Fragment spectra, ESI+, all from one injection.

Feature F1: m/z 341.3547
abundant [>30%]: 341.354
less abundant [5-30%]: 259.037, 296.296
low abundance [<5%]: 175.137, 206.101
[M+H]+ of C21H44N2O; a weak lead is N-[3-(dimethylamino)propyl]hexadecanamide, CCCCCCCCCCCCCCCC(=O)NCCCN(C)C or something close to it. Likely class: Fatty Acyls. Estimated probability 0.52. RT 549 s.
Peak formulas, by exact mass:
296.296: C19H38NO+
341.354: precursor
Structure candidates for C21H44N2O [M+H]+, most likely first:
N-[3-(dimethylamino)propyl]hexadecanamide, CCCCCCCCCCCCCCCC(=O)NCCCN(C)C 0.52
not listed 0.48

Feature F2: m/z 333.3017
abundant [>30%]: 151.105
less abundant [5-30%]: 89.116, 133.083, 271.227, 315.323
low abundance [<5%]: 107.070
The ion is C19H41O4+. This scan alone may not settle the call. Some main peaks are unassigned, so the spectrum may be mixed. RT 530 s.

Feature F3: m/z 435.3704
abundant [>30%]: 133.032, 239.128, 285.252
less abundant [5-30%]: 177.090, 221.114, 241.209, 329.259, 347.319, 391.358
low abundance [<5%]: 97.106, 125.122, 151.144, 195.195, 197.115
The ion is C24H51O6+. This scan alone may not settle the call. Some main peaks are unassigned, so the spectrum may be mixed. RT 557 s.

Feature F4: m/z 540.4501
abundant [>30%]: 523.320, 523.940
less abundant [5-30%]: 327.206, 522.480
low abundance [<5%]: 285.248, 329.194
The ion is C28H62NO8+. This scan alone may not settle the call. Some main peaks are unassigned, so the spectrum may be mixed. RT 534 s.

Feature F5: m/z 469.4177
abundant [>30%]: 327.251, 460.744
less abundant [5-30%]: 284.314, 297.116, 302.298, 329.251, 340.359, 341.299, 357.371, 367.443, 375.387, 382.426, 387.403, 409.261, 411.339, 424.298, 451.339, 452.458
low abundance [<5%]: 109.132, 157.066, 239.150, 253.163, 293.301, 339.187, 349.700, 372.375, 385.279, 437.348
The ion is C31H53N2O+. This scan alone may not settle the call. Some main peaks are unassigned, so the spectrum may be mixed. RT 567 s.

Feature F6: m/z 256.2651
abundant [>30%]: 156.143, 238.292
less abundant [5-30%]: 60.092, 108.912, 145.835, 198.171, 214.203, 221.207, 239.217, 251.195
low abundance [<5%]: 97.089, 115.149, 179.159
Ion formula probably C16H34NO+. This scan alone may not settle the call. Some main peaks are unassigned, so the spectrum may be mixed. RT 543 s.

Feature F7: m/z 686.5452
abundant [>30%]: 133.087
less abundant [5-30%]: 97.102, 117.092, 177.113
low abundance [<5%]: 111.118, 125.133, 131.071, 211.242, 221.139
[M+NH4]+ of C35H72O11; a weak lead is CCCCCCCCCCCCCCCOCCOCCOCCOCCOCCOCCOCCOCCOCCOCCO or something close to it. Likely class: Organooxygen compounds. Estimated probability 0.52. RT 560 s.
Peak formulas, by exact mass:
97.102: C7H13+
111.118: C8H15+
117.092: C6H13O2+
131.071: C6H11O3+
133.087: C6H13O3+
177.113: C8H17O4+
221.139: C10H21O5+
Structure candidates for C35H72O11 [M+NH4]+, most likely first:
CCCCCCCCCCCCCCCOCCOCCOCCOCCOCCOCCOCCOCCOCCOCCO 0.33
not listed 0.67

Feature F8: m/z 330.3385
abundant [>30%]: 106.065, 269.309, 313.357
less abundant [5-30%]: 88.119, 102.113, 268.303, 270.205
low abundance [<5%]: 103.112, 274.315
The ion is C20H44NO2+. RT 542 s.

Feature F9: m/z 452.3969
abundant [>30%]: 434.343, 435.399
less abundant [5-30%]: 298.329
Ion formula probably C24H54NO6+. This scan alone may not settle the call. Some main peaks are unassigned, so the spectrum may be mixed. RT 565 s.

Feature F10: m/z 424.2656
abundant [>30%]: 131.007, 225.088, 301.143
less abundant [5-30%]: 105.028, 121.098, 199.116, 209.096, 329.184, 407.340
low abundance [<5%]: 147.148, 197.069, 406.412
The ion is C30H34NO+. This scan alone may not settle the call. Some main peaks are unassigned, so the spectrum may be mixed. RT 563 s.

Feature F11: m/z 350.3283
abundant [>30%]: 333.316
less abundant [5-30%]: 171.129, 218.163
Ion formula probably C19H44NO4+. This ion alone may not settle the call. Some main peaks are unassigned, so the spectrum may be mixed. RT 530 s.

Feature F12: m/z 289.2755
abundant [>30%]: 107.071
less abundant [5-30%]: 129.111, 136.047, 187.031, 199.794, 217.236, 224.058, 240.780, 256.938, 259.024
Ion formula probably C17H37O3+. This scan alone may not settle the call. Estimated probability 0.90. RT 546 s.
Peak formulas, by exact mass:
107.071: C4H11O3+
Structure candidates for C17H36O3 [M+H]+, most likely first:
2-[2-(11-methyldodecoxy)ethoxy]ethanol, CC(C)CCCCCCCCCCOCCOCCO 0.14
2-(2-tridecoxyethoxy)ethanol, CCCCCCCCCCCCCOCCOCCO 0.08
2-(2-tridecan-5-yloxyethoxy)ethanol, CCCCCCCCC(CCCC)OCCOCCO 0.04
2-(2-tridecan-6-yloxyethoxy)ethanol, CCCCCCCC(CCCCC)OCCOCCO 0.03
2-(2-tridecan-3-yloxyethoxy)ethanol, CCCCCCCCCCC(CC)OCCOCCO 0.03
not listed 0.68

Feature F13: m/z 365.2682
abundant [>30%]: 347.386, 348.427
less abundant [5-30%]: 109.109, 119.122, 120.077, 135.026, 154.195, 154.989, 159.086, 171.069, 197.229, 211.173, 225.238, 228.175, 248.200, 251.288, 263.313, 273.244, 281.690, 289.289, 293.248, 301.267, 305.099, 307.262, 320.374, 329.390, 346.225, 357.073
The ion is C20H38NaO4+. This ion alone may not settle the call. Some main peaks are unassigned, so the spectrum may be mixed. RT 540 s.

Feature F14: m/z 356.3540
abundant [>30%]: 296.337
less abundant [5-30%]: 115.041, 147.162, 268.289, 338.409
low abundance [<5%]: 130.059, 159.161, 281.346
Ion formula probably C22H46NO2+. Some main peaks are unassigned, so the spectrum may be mixed. RT 538 s.

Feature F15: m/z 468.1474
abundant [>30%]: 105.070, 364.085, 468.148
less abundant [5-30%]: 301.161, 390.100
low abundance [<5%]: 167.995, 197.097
Ion formula probably C29H26NOS2+. Estimated probability 0.60. RT 544 s.
Peak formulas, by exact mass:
105.070: C8H9+
301.161: C22H21O+
364.085: C21H18NOS2+
390.100: C23H20NOS2+
468.148: precursor

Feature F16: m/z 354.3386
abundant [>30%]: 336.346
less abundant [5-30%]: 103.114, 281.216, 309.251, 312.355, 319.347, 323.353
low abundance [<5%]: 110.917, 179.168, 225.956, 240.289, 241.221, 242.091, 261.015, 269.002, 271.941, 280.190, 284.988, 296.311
Ion formula probably C22H44NO2+. Some main peaks are unassigned, so the spectrum may be mixed. RT 562 s.

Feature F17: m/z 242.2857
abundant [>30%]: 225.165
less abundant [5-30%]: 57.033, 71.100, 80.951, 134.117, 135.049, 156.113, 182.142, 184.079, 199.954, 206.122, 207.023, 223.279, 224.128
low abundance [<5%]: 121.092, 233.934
Ion formula probably C16H36N+. Some main peaks are unassigned, so the spectrum may be mixed. RT 545 s.

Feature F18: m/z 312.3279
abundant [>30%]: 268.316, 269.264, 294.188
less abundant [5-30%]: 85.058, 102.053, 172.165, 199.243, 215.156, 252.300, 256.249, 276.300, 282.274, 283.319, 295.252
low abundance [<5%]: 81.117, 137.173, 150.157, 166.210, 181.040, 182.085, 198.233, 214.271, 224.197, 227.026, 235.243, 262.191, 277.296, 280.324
The ion is C20H42NO+. This scan alone may not settle the call. Some main peaks are unassigned, so the spectrum may be mixed. RT 539 s.

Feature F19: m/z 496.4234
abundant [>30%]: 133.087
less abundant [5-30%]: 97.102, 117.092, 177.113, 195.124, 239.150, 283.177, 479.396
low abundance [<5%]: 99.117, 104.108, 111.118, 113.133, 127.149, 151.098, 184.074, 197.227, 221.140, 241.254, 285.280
[M+NH4]+ of C26H54O7; a weak lead is 3,6,9,12,15,18-Hexaoxadotriacontan-1-ol, CCCCCCCCCCCCCCOCCOCCOCCOCCOCCOCCO or something close to it. Likely class: Organooxygen compounds. Estimated probability 0.50. RT 544 s.
Peak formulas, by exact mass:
97.102: C7H13+
117.092: C6H13O2+
195.124: C8H19O5+
239.150: C10H23O6+
283.177: C12H27O7+
479.396: C26H55O7+
Structure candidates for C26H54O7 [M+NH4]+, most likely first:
3,6,9,12,15,18-Hexaoxadotriacontan-1-ol, CCCCCCCCCCCCCCOCCOCCOCCOCCOCCOCCO 0.41
CCCCCCCCCCCCC(C)OCCOCCOCCOCCOCCOCCO (in silico) 0.07
not listed 0.52

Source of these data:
Sample origin: Homo sapiens
MS platform: LTQ Orbitrap Velos
Run details: strain: HEK293T; time: 48 h; material: cells
Data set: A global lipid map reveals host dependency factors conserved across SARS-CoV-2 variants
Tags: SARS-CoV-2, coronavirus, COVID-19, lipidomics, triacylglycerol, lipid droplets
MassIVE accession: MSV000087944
